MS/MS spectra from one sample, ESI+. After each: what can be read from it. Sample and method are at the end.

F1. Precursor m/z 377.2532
++++, > 50 % | 121.1014; 123.0806; 141.0910 [C8H13O2+]
+++, 15–50 % | 79.0549 [C6H7+]; 81.0341 [C5H5O+]; 81.0705 [C6H9+]; 93.0704 [C7H9+]; 95.0860 [C7H11+]; 97.0652 [C6H9O+]; 105.0702 [C8H9+]; 139.1118 [C9H15O+]; 159.1018 [C8H15O3+]; 203.1276 [C10H19O4+]; 305.2110 [C19H29O3+ (loss of H8O4)]
Interpretation: C19H37O7+; most likely C19H36O7 as [M+H]+. No structure assigned. tR 341 s.

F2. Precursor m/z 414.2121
++++, > 50 % | 104.1074 [C5H14NO+]; 414.2134 [C20H32NO8+ (precursor)]
+++, 15–50 % | 86.0970 [C5H12N+]; 132.1020 [C6H14NO2+]
++, 4–15 % | 91.0548 [C7H7+]; 95.0495 [C6H7O+]; 105.0703 [C8H9+]; 107.0859 [C8H11+]; 109.0652 [C7H9O+]; 135.0807 [C9H11O+]; 205.1222 [C13H17O2+]; 259.1726; 396.1809
+, ≤ 4 % | 121.0649
Interpretation: Ion formula probably C20H32NO8+. This ion alone may not settle the call. tR 338 s.

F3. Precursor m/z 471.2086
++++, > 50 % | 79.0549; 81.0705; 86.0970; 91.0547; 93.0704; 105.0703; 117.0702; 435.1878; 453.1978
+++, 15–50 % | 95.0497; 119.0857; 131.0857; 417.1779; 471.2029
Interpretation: Neutral losses: 2 H2O to 435.1878, 3 H2O to 417.1779. Low-mass fragments fit 119.0857 C9H11+, 117.0702 C9H9+, 105.0703 C8H9+, 95.0497 C6H7O+, 93.0704 C7H9+, 91.0547 C7H7+, 86.0970 C5H12N+. Often a marker: 91.0547 (benzyl or tropylium), 86.0970 (leucine or isoleucine immonium); isomers are possible. tR 327 s.

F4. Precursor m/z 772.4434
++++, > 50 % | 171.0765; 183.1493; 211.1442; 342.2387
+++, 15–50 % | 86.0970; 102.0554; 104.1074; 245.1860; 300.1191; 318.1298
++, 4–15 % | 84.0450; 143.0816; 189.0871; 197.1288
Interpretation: Low-mass fragments fit 171.0765 C7H11N2O3+, 143.0816 C6H11N2O2+, 104.1074 C5H14NO+, 102.0554 C4H8NO2+, 86.0970 C5H12N+, 84.0450 C4H6NO+. Often a marker: 104.1074 (choline), 86.0970 (leucine or isoleucine immonium); isomers are possible. tR 350 s.

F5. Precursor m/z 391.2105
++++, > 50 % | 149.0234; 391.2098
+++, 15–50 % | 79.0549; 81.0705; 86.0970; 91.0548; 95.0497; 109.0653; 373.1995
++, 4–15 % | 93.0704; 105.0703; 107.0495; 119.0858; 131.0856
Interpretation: Low-mass fragments fit 119.0858 C9H11+, 109.0653 C7H9O+, 107.0495 C7H7O+, 105.0703 C8H9+, 95.0497 C6H7O+, 93.0704 C7H9+, 91.0548 C7H7+, 86.0970 C5H12N+, 81.0705 C6H9+. Often a marker: 91.0548 (benzyl or tropylium), 86.0970 (leucine or isoleucine immonium); isomers are possible. tR 325 s.

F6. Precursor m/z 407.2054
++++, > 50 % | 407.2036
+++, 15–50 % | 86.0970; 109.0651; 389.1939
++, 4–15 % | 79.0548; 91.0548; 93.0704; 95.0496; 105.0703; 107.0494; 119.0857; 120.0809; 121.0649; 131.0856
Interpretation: Low-mass fragments fit 121.0649 C8H9O+, 120.0809 C8H10N+, 119.0857 C9H11+, 109.0651 C7H9O+, 107.0494 C7H7O+, 105.0703 C8H9+, 95.0496 C6H7O+, 93.0704 C7H9+, 91.0548 C7H7+, 86.0970 C5H12N+, 79.0548 C6H7+. Often a marker: 120.0809 (phenylalanine immonium), 91.0548 (benzyl or tropylium), 86.0970 (leucine or isoleucine immonium); isomers are possible. tR 331 s.

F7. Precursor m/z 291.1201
++++, > 50 % | 247.1305 [C13H20NaO3+ (loss of CO2)]; 291.1198 [C14H20NaO5+ (precursor)]
+++, 15–50 % | 81.0705 [C6H9+]; 83.0498 [C5H7O+]; 87.0446 [C4H7O2+]; 93.0704 [C7H9+]; 95.0860 [C7H11+]; 101.0601 [C5H9O2+]; 105.0703 [C8H9+]; 107.0859 [C8H11+]; 109.0651 [C7H9O+]; 119.0857 [C9H11+]; 131.0857; 145.1012
Interpretation: Ion formula probably C14H20NaO5+. tR 354 s.

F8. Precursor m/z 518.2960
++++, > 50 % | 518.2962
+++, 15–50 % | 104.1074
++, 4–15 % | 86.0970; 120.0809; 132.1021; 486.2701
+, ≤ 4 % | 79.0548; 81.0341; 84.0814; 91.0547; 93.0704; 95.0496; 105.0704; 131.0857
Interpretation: Neutral losses: CH4O to 486.2701. Candidate ion formulas, none certain: C25H44NO10+ 0.81. If C25H44NO10+: fragment formulas: 486.2701 C24H40NO9+, 105.0704 C8H9+, 95.0496 C6H7O+, 93.0704 C7H9+, 91.0547 C7H7+, 81.0341 C5H5O+, 79.0548 C6H7+. tR 329 s.

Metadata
Source given for the study: environmental samples
MS platform: Q Exactive
Extract: PPL solid-phase extraction
Material: seawater dissolved organic matter
Method: positive mode
Setting: sea foam
Title: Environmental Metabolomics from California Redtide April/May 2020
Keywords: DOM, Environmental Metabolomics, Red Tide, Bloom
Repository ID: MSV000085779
